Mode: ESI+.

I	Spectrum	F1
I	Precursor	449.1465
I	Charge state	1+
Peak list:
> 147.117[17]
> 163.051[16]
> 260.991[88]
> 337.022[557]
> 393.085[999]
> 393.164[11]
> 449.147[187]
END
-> Best ion formula, uncertain: C19H31O8P2+. A better scan would help confirm this. Confidence 0.71. Retention 2.9 min.
Peaks:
260.991 = C5H11O8P2+
337.022 = C11H15O8P2+
393.085 = C15H23O8P2+ (C4H8 lost)
449.147 = precursor
Chance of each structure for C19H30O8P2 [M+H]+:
CC(C)(C)c1ccc(OP2(=O)OCC3(COP(=O)(O)OC3)CO2)c(C(C)(C)C)c1 0.32
none of these 0.68

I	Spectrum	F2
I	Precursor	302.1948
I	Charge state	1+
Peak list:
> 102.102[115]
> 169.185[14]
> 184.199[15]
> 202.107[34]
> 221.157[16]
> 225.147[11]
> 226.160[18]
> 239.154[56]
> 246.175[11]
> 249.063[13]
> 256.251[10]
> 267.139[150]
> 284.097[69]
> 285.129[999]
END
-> Ion formula C15H28NO5+; adduct and structure open. This ion alone may not settle the call. Some main peaks are unassigned, so the spectrum may be mixed. Retention 2.8 min.

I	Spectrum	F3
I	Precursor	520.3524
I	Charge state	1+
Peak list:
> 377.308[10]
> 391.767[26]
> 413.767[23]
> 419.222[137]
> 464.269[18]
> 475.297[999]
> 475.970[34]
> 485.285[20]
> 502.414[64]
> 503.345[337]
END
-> [M+NH4]+ of C30H47O4P; best candidate, uncertain: bis(2,4-ditert-butylphenyl) ethyl phosphate, CCOP(=O)(Oc1ccc(C(C)(C)C)cc1C(C)(C)C)Oc1ccc(C(C)(C)C)cc1C(C)(C)C. A better scan would help confirm this. Confidence 0.58. Retention 2.9 min.
Peaks:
475.297 = C28H44O4P+ (C2H7N lost)
Chance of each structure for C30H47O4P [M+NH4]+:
bis(2,4-ditert-butylphenyl) ethyl phosphate, CCOP(=O)(Oc1ccc(C(C)(C)C)cc1C(C)(C)C)Oc1ccc(C(C)(C)C)cc1C(C)(C)C 0.58
none of these 0.42

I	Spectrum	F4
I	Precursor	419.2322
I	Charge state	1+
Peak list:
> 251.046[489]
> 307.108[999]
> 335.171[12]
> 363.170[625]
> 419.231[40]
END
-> [M+H]+ of C24H35O4P; a weak lead is CC(C)(C)c1ccc(OP(=O)(O)Oc2ccccc2C(C)(C)C)c(C(C)(C)C)c1 or something close to it. Likely class: Organic phosphoric acids and derivatives. Confidence 0.50. Retention 2.9 min.
Peaks:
251.046 = C12H12O4P+
307.108 = C16H20O4P+
363.170 = C20H28O4P+ (C4H8 lost)
419.231 = precursor
Chance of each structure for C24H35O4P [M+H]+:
CC(C)(C)c1ccc(OP(=O)(O)Oc2ccccc2C(C)(C)C)c(C(C)(C)C)c1 0.20
CC(C)(C)c1ccc(OP(=O)(O)Oc2ccc(C(C)(C)C)cc2C(C)(C)C)cc1 (in silico) 0.05
none of these 0.75

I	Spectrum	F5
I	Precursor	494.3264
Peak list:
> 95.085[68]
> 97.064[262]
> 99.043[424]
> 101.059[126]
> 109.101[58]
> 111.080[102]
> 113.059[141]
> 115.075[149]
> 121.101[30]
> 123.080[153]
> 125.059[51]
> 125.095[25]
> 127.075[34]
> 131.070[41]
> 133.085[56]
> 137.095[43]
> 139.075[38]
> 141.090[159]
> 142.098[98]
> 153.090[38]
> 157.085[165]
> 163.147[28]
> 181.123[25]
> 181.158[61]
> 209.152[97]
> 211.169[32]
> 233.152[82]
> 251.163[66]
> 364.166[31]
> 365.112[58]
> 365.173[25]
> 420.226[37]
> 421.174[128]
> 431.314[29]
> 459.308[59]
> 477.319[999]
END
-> Low-mass fragments fit 157.085 C8H13O3+, 141.090 C8H13O2+, 109.101 C8H13+, 95.085 C7H11+. No confident formula. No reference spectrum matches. Retention 3.0 min.

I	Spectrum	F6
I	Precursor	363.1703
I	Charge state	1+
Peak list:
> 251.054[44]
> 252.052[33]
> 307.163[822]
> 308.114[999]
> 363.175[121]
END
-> Best ion formula, uncertain: C20H28O4P+. A better scan would help confirm this. Some main peaks are unassigned, so the spectrum may be mixed. Retention 2.9 min.

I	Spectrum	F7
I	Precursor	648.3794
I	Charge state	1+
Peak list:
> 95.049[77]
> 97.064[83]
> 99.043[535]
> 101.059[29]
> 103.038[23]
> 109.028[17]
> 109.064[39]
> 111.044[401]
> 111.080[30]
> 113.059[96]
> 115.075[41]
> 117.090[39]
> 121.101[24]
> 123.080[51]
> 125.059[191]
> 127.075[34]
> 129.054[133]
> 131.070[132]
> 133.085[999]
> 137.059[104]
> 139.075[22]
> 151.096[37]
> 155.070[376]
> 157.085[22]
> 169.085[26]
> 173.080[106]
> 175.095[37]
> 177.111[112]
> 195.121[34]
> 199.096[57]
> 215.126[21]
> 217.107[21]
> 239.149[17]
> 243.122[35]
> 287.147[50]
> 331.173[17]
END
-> C28H58NO15+; most likely C28H54O15 as [M+NH4]+. No structure assigned. Confidence 0.76. Retention 3.2 min.
Peaks:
95.049 = C6H7O+
97.064 = C6H9O+
99.043 = C5H7O2+
111.044 = C6H7O2+
113.059 = C6H9O2+
115.075 = C6H11O2+
123.080 = C8H11O+
125.059 = C7H9O2+
129.054 = C6H9O3+
131.070 = C6H11O3+
133.085 = C6H13O3+
137.059 = C8H9O2+
155.070 = C8H11O3+
173.080 = C8H13O4+
177.111 = C8H17O4+
199.096 = C10H15O4+
287.147 = C14H23O6+

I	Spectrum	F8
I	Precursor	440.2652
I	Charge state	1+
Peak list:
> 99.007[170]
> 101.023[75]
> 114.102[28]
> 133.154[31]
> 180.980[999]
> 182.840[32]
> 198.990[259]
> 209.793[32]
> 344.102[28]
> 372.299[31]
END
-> [M+NH4]+ of C20H38O7S; probably Docusate, CCCCC(CC)COC(=O)CC(C(=O)OCC(CC)CCCC)S(=O)(=O)O or a near isomer. Likely class: Fatty Acyls. Confidence 0.83. Retention 2.8 min.
Peaks:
99.007 = C4H3O3+
101.023 = C4H5O3+
180.980 = C4H5O6S+
198.990 = C4H7O7S+
Chance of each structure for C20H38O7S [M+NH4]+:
Docusate, CCCCC(CC)COC(=O)CC(C(=O)OCC(CC)CCCC)S(=O)(=O)O 0.41
1,4-dioctoxy-1,4-dioxobutane-2-sulfonic acid, CCCCCCCCOC(=O)CC(C(=O)OCCCCCCCC)S(=O)(=O)O 0.08
CCCC(C)C(CC)OC(=O)CC(C(=O)OC(CC)C(C)CCC)S(=O)(=O)O 0.06
1,4-di(octan-2-yloxy)-1,4-dioxobutane-2-sulfonic acid, CCCCCCC(C)OC(=O)CC(C(=O)OC(C)CCCCCC)S(=O)(=O)O 0.05
1,4-di(octan-3-yloxy)-1,4-dioxobutane-2-sulfonic acid, CCCCCC(CC)OC(=O)CC(C(=O)OC(CC)CCCCC)S(=O)(=O)O 0.04
none of these 0.36

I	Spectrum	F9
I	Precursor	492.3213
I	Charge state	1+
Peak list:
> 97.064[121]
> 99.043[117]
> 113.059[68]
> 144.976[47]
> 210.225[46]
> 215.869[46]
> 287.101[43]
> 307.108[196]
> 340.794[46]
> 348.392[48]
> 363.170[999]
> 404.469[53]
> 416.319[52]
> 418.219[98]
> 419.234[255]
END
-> Best ion formula, uncertain: C28H47NO4P+. This ion alone may not settle the call. Confidence 0.66. Retention 3.1 min.
Peaks:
97.064 = C6H9O+
307.108 = C16H20O4P+
363.170 = C20H28O4P+
419.234 = C24H36O4P+ (C4H11N lost)

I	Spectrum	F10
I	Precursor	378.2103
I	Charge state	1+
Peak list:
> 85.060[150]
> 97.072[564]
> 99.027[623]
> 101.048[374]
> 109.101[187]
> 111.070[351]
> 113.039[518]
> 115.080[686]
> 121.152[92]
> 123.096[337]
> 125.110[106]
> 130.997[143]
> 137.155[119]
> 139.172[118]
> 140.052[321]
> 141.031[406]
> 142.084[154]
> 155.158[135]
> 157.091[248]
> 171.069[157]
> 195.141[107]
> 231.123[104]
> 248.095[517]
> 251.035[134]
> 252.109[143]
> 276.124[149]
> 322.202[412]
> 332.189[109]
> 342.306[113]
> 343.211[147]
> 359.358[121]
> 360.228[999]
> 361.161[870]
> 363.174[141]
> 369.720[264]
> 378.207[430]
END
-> Low-mass fragments fit 109.101 C8H13+. No confident formula. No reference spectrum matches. Retention 3.0 min.

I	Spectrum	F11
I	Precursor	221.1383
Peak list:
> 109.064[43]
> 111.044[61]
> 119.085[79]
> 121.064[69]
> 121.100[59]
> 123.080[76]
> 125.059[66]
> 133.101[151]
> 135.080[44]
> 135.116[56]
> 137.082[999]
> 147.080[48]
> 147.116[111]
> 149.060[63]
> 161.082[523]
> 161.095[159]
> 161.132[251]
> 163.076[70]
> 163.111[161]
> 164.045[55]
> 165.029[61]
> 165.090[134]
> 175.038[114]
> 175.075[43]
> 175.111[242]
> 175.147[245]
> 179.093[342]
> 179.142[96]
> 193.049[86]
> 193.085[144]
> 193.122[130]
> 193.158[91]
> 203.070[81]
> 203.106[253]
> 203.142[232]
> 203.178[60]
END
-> Neutral losses: C3H6 to 179.093. Low-mass fragments fit 161.132 C12H17+, 147.116 C11H15+, 137.082 C6H9N4+. Ranked ion formulas (unconfirmed): C11H17N4O+ (score 0.08, explains 43%). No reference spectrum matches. Retention 3.0 min.

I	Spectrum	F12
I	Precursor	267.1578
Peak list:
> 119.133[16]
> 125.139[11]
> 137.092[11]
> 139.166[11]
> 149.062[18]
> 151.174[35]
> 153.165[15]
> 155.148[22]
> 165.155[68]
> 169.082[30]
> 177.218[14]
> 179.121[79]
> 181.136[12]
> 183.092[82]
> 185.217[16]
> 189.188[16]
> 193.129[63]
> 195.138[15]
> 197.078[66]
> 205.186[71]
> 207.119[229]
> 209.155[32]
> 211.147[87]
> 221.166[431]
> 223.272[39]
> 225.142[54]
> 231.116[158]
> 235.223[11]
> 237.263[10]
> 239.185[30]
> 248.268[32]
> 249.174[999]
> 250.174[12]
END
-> Ion formula C15H23O4+; adduct and structure open. A better scan would help confirm this. Some main peaks are unassigned, so the spectrum may be mixed. Retention 2.8 min.

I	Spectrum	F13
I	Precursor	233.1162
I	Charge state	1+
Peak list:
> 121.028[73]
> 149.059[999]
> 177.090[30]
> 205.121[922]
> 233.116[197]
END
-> [M+H-H2O]+ of C14H18O4; a weak lead is 5-(4-ethoxyphenyl)-3-methyl-5-oxopentanoic acid, CCOc1ccc(C(=O)CC(C)CC(=O)O)cc1 or something close to it. Likely class: Organooxygen compounds. Confidence 0.52. Retention 2.8 min.
Peaks:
121.028 = C7H5O2+
149.059 = C9H9O2+ (C5H8O lost)
205.121 = C13H17O2+ (CO lost)
233.116 = precursor
Chance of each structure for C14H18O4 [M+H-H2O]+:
5-(4-ethoxyphenyl)-3-methyl-5-oxopentanoic acid, CCOc1ccc(C(=O)CC(C)CC(=O)O)cc1 0.30
none of these 0.70

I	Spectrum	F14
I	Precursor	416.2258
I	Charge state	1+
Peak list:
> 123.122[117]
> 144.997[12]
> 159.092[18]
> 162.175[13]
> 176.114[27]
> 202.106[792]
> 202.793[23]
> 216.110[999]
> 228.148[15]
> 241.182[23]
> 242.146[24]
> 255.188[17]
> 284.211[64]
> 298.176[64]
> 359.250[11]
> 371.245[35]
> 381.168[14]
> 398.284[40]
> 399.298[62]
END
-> Ion formula C20H34NO8+; adduct and structure open. A better scan would help confirm this. Some main peaks are unassigned, so the spectrum may be mixed. Retention 2.8 min.

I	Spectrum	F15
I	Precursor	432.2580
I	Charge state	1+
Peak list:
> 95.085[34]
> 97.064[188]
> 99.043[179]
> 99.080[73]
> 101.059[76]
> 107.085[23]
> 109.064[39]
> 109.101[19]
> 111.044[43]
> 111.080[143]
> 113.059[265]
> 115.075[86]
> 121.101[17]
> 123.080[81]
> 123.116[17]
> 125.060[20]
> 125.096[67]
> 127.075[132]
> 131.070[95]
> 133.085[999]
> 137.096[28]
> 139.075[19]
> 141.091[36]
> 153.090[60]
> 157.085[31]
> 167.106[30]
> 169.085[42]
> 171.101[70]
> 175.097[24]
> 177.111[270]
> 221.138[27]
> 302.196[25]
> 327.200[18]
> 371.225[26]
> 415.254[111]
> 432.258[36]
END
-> Low-mass fragments fit 171.101 C9H15O3+, 133.085 C6H13O3+, 131.070 C6H11O3+, 127.075 C7H11O2+, 125.096 C8H13O+, 123.080 C8H11O+, 113.059 C6H9O2+, 111.080 C7H11O+, 99.080 C6H11O+. Ranked ion formulas (unconfirmed): C21H38NO8+ (score 0.39, explains 100%). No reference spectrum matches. Retention 3.1 min.

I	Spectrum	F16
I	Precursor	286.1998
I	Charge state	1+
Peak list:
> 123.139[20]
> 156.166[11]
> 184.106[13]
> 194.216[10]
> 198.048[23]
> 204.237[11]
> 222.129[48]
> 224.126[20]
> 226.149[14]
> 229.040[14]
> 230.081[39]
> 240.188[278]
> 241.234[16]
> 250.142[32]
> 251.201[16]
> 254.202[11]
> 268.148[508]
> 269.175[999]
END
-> Ion formula C15H28NO4+; adduct and structure open. A better scan would help confirm this. Retention 2.8 min.

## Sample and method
Sample origin: Homo sapiens
Instrument: LTQ Orbitrap Velos
Method: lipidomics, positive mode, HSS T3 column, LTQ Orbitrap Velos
Time: 48 h
Extract: MPLEx chloroform phase (lipids)
Material: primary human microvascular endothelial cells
Treatment: icMERS-CoV infection
Data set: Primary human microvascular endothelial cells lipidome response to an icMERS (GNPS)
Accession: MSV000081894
